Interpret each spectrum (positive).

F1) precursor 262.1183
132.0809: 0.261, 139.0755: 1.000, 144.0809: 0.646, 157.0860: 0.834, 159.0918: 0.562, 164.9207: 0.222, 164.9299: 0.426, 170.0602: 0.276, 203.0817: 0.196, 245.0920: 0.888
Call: [M+H]+ of C13H15N3O3; probably Trp-gly, NC(Cc1c[nH]c2ccccc12)C(=O)NCC(=O)O or a near isomer. Class: Carboxylic acids and derivatives. Elutes at 1.3 min.
Annotated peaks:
132.0809 C9H10N+ (loss of C4H6N2O3)
139.0755 C8H11O2+ (loss of C5H5N3O)
144.0809 C10H10N+ (loss of C3H6N2O3)
157.0860 C8H13O3+ (loss of C5H3N3)
159.0918 C10H11N2+ (loss of C3H5NO3)
170.0602 C11H8NO+ (loss of C2H8N2O2)
203.0817 C11H11N2O2+ (loss of C2H5NO)
245.0920 C13H13N2O3+ (loss of NH3)
Ranked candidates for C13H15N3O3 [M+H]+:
Trp-gly, NC(Cc1c[nH]c2ccccc12)C(=O)NCC(=O)O (0.82)
something else (0.18)

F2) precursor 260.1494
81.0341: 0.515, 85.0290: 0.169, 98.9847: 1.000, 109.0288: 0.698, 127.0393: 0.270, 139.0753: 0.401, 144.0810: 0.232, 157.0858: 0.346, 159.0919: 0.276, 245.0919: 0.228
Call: Best ion formula, uncertain: C12H22NO5+. Elutes at 1.3 min.
Annotated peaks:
81.0341 C5H5O+ (loss of C7H17NO4)
85.0290 C4H5O2+ (loss of C8H17NO3)
109.0288 C6H5O2+ (loss of C6H17NO3)
127.0393 C6H7O3+ (loss of C6H15NO2)
139.0753 C8H11O2+ (loss of C4H11NO3)
157.0858 C8H13O3+ (loss of C4H9NO2)

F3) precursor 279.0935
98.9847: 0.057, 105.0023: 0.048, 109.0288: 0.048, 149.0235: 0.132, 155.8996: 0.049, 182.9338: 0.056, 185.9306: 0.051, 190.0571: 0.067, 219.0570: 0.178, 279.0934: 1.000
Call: Composition C18H16OP+; not identified further. A better scan would help confirm this. Elutes at 1.3 min.

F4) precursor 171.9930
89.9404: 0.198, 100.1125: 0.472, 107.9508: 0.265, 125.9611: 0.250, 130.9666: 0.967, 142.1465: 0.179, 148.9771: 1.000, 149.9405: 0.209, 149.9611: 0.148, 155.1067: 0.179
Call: Likely inorganic or metal-containing ion. Elutes at 1.3 min.

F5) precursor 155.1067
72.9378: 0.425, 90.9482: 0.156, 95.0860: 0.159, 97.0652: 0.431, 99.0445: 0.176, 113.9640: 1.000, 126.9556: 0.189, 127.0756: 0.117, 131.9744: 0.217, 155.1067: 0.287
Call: Likely formula C9H14O2 ([M+H]+, ion C9H15O2+). Much of the strong signal is not assigned to this ion. Elutes at 1.3 min.

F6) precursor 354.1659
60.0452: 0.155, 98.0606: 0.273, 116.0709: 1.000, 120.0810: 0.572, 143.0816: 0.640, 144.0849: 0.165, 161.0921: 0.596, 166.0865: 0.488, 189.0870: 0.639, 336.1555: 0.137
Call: [M+H]+ of C16H23N3O6; probably Ser-Thr-Phe, CC(O)C(NC(=O)C(N)CO)C(=O)NC(Cc1ccccc1)C(=O)O or a near isomer. Class: Polypeptides. Elutes at 1.4 min.
Annotated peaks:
60.0452 C2H6NO+
98.0606 C5H8NO+
116.0709 C5H10NO2+
120.0810 C8H10N+
143.0816 C6H11N2O2+
161.0921 C6H13N2O3+ (loss of C10H11NO3)
166.0865 C9H12NO2+ (loss of C7H12N2O4)
189.0870 C7H13N2O4+ (loss of C9H11NO2)
336.1555 C16H22N3O5+ (loss of H2O)
Ranked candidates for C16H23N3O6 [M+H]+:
Ser-Thr-Phe, CC(O)C(NC(=O)C(N)CO)C(=O)NC(Cc1ccccc1)C(=O)O (0.71)
something else (0.29)

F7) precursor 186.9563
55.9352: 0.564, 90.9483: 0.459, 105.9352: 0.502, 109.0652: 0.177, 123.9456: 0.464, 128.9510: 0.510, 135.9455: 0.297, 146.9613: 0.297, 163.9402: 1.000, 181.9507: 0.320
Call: Likely inorganic or metal-containing ion. Elutes at 1.4 min.

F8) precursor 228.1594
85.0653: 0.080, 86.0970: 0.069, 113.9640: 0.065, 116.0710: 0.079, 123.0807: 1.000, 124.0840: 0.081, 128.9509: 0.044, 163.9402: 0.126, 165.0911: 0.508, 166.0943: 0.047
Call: Likely formula C12H18O3 ([M+NH4]+, ion C12H22NO3+). Elutes at 1.4 min.
Annotated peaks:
85.0653 C5H9O+ (loss of C7H13NO2)
123.0807 C8H11O+ (loss of C4H11NO2)
165.0911 C10H13O2+ (loss of C2H9NO)

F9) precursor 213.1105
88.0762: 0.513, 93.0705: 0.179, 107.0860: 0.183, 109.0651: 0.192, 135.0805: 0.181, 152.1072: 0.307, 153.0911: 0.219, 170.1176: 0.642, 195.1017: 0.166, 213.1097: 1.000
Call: Small ions: 135.0805 C9H11O+, 109.0651 C7H9O+, 88.0762 C4H10NO+. Elutes at 1.4 min.

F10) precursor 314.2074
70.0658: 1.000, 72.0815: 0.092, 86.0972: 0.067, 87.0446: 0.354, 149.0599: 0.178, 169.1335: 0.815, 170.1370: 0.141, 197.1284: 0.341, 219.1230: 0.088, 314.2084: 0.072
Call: [M+H]+ of C15H27N3O4; probably Pro-Val-Val, CC(C)C(NC(=O)C(NC(=O)C1CCCN1)C(C)C)C(=O)O or a near isomer. Class: Polypeptides. Elutes at 1.4 min.
Annotated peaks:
70.0658 C4H8N+
72.0815 C4H10N+
86.0972 C5H12N+
87.0446 C4H7O2+
149.0599 C9H9O2+ (loss of C6H19N3O2)
169.1335 C9H17N2O+ (loss of C6H11NO3)
197.1284 C10H17N2O2+ (loss of C5H11NO2)
314.2084 C15H28N3O4+ precursor
Ranked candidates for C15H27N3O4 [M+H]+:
Pro-Val-Val, CC(C)C(NC(=O)C(NC(=O)C1CCCN1)C(C)C)C(=O)O (0.74)
something else (0.26)

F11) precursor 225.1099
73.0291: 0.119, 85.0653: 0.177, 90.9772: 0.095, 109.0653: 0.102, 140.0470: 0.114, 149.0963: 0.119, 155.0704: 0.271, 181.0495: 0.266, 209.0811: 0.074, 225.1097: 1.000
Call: Likely formula C10H18O4 ([M+Na]+, ion C10H18NaO4+). A better scan would help confirm this. Elutes at 1.4 min.
Annotated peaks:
73.0291 C3H5O2+ (loss of C7H13NaO2)
85.0653 C5H9O+ (loss of C5H9NaO3)
109.0653 C7H9O+ (loss of C3H9NaO3)
149.0963 C10H13O+ (loss of H5NaO3)
155.0704 C8H11O3+ (loss of C2H7NaO)
225.1097 C10H18NaO4+ precursor

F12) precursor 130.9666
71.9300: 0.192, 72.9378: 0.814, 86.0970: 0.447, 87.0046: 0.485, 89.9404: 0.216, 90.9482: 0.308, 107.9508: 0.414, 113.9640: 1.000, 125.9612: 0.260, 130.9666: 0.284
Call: Probably not a sample metabolite as such: iron adduct ion, FeC2H5NO2+. Elutes at 1.4 min.

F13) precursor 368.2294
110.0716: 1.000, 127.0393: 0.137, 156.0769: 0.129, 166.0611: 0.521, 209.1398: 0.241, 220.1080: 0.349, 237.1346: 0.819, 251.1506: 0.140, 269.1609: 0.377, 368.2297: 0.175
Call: Tentatively CC(C)CC(NC(=O)C(Cc1cnc[nH]1)NC(=O)C(N)C(C)C)C(=O)O or a related isomer (C17H29N5O4, [M+H]+). Class: Polypeptides. Elutes at 1.4 min.
Annotated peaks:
110.0716 C5H8N3+
127.0393 C6H7O3+
156.0769 C6H10N3O2+
166.0611 C7H8N3O2+
209.1398 C10H17N4O+ (loss of C7H13NO3)
220.1080 C11H14N3O2+ (loss of C6H16N2O2)
237.1346 C11H17N4O2+ (loss of C6H13NO2)
251.1506 C12H19N4O2+ (loss of C5H11NO2)
269.1609 C12H21N4O3+ (loss of C5H9NO)
368.2297 C17H30N5O4+ precursor
Ranked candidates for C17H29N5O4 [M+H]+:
CCC(C)C(NC(=O)C(Cc1cnc[nH]1)NC(=O)C(N)C(C)C)C(=O)O (0.12)
CC(C)CC(NC(=O)C(Cc1cnc[nH]1)NC(=O)C(N)C(C)C)C(=O)O (0.12)
something else (0.76)

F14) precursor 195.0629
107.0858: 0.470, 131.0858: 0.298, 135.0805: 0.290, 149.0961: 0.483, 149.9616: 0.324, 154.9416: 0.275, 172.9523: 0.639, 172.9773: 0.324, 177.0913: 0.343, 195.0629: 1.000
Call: Composition C8H12NaO4+; not identified further. This ion alone may not settle the call. Much of the strong signal is not assigned to this ion. Elutes at 1.4 min.

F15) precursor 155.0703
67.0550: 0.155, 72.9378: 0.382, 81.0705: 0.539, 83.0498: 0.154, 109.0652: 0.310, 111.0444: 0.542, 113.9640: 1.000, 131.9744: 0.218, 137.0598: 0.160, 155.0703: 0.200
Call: Composition C8H11O3+; not identified further. Elutes at 1.4 min.
Annotated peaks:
67.0550 C5H7+ (loss of C3H4O3)
81.0705 C6H9+ (loss of C2H2O3)
83.0498 C5H7O+ (loss of C3H4O2)
109.0652 C7H9O+ (loss of CH2O2)
111.0444 C6H7O2+ (loss of C2H4O)
137.0598 C8H9O2+ (loss of H2O)
155.0703 C8H11O3+ precursor

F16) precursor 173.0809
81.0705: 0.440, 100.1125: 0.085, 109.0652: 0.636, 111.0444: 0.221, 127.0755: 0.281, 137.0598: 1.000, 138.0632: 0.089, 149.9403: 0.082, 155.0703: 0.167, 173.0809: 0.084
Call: Likely formula C8H12O4 ([M+H]+, ion C8H13O4+). Elutes at 1.5 min.
Annotated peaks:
81.0705 C6H9+ (loss of C2H4O4)
109.0652 C7H9O+ (loss of CH2O2 + H2O)
111.0444 C6H7O2+ (loss of C2H6O2)
127.0755 C7H11O2+ (loss of CH2O2)
137.0598 C8H9O2+ (loss of 2 H2O)
155.0703 C8H11O3+ (loss of H2O)
173.0809 C8H13O4+ precursor

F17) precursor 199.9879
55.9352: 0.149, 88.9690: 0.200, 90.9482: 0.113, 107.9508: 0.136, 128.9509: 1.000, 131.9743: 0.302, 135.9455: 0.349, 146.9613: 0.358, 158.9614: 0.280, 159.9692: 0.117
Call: Likely inorganic or metal-containing ion. Elutes at 1.5 min.

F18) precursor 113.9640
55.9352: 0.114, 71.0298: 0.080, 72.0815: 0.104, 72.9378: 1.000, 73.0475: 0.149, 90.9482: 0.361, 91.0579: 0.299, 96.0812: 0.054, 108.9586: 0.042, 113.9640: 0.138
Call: Probably not a sample metabolite as such: iron adduct ion, FeC2H4NO+. Elutes at 1.5 min.

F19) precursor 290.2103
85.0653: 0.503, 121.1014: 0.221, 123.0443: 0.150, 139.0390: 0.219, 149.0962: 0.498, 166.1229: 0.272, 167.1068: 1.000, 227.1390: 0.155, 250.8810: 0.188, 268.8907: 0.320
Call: Small ions: 166.1229 C10H16NO+, 149.0962 C10H13O+, 123.0443 C7H7O2+, 121.1014 C9H13+, 85.0653 C5H9O+. Elutes at 1.5 min.

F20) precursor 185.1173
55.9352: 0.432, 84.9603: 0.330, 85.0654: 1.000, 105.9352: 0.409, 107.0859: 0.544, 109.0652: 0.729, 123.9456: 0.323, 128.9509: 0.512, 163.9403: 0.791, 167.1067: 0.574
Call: Likely formula C10H16O3 ([M+H]+, ion C10H17O3+). Elutes at 1.5 min.
Annotated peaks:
85.0654 C5H9O+ (loss of C5H8O2)
107.0859 C8H11+ (loss of C2H6O3)
109.0652 C7H9O+ (loss of C3H8O2)
167.1067 C10H15O2+ (loss of H2O)

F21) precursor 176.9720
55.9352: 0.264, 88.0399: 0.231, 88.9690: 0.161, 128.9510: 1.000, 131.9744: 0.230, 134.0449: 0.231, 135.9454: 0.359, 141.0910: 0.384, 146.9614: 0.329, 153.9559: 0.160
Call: Probably not a sample metabolite as such: iron adduct ion, FeC3H7NO4+. Elutes at 1.5 min.

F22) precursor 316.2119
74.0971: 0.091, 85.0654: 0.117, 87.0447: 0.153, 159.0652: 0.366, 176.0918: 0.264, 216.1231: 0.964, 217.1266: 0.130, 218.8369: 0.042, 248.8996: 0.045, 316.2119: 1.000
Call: Likely formula C16H29NO5 ([M+H]+, ion C16H30NO5+). Elutes at 1.5 min.
Annotated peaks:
74.0971 C4H12N+
85.0654 C5H9O+
87.0447 C4H7O2+
159.0652 C7H11O4+ (loss of C9H19NO)
176.0918 C7H14NO4+ (loss of C9H16O)
216.1231 C10H18NO4+ (loss of C6H12O)
316.2119 C16H30NO5+ precursor
Ranked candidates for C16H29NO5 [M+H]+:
COC(=O)CCC(=O)OCCN1C(C)(C)CC(O)CC1(C)C (0.21)
CC1(C)CC(O)CC(C)(C)N1CCOC(=O)CCCC(=O)O (in silico) (0.06)
C=C(CC(=O)OC)OOCCN1C(C)(C)CC(O)CC1(C)C (0.05)
COC(=O)CCC(=O)OCCN1C(C)(C)CCC(O)C1(C)C (0.04)
something else (0.64)

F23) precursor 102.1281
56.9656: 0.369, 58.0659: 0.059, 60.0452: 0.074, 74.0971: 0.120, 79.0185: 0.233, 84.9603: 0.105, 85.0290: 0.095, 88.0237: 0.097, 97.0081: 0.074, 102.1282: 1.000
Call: Best ion formula, uncertain: C6H16N+. Elutes at 1.6 min.

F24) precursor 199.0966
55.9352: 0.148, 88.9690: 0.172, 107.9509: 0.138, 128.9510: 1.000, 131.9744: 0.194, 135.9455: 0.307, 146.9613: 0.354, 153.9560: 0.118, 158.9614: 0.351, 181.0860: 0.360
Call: Composition C10H15O4+; not identified further. A better scan would help confirm this. Much of the strong signal is not assigned to this ion. Elutes at 1.6 min.

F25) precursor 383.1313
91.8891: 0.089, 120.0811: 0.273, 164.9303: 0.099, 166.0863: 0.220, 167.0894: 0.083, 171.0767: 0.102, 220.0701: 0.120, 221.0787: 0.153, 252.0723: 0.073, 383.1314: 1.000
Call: Tentative formulas, best first: C14H19N6O7+ (score 0.48, explains 65%). Neutral losses: C6H10O5 to 221.0787. Small ions: 171.0767 C7H11N2O3+, 120.0811 C8H10N+. Elutes at 1.6 min.

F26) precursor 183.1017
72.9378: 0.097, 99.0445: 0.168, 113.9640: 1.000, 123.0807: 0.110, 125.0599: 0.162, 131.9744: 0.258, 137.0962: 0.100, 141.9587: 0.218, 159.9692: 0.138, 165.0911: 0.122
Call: Composition C10H15O3+; not identified further. May be an in-source fragment. Much of the strong signal is not assigned to this ion. Elutes at 1.6 min.

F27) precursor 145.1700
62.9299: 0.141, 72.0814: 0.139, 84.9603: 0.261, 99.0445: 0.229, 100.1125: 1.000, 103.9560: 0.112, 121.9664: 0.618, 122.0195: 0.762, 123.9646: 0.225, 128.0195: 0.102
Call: Likely formula C8H20N2 ([M+H]+, ion C8H21N2+). Much of the strong signal is not assigned to this ion. Elutes at 1.6 min.

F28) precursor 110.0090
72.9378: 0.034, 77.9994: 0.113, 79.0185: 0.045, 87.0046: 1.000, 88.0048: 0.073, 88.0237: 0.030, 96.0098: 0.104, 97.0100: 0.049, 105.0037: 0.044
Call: Probably not a sample metabolite as such: magnesium adduct ion, MgC3H4NO2+. Elutes at 1.6 min.

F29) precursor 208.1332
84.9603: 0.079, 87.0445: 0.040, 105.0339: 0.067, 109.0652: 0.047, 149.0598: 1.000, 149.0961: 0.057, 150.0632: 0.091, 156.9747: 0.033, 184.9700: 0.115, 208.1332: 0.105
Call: Likely Benzoylcholine, C[N+](C)(C)CCOC(=O)c1ccccc1 (C12H18NO2, [M]+). Class: Benzene and substituted derivatives. Elutes at 1.6 min.
Annotated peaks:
87.0445 C4H7O2+ (loss of C8H11N)
105.0339 C7H5O+ benzoyl
109.0652 C7H9O+ (loss of C5H9NO)
149.0598 C9H9O2+ (*CCOC(=O)c1ccccc1)
149.0961 C10H13O+ (loss of C2H5NO)
208.1332 C12H18NO2+ precursor
Ranked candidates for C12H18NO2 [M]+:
Benzoylcholine, C[N+](C)(C)CCOC(=O)c1ccccc1 (0.82)
something else (0.18)

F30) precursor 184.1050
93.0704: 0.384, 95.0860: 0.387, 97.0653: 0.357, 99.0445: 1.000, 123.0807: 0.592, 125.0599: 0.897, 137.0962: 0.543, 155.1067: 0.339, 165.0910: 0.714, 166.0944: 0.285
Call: Likely formula C10H14O3 ([M+H]+, ion C10H15O3+). The selected precursor is its M+1 isotope peak. Elutes at 1.7 min.

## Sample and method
Source: Homo sapiens
Instrument: Q Exactive
Study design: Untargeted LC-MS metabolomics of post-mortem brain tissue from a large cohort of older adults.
Run details: material: brain tissue
Study: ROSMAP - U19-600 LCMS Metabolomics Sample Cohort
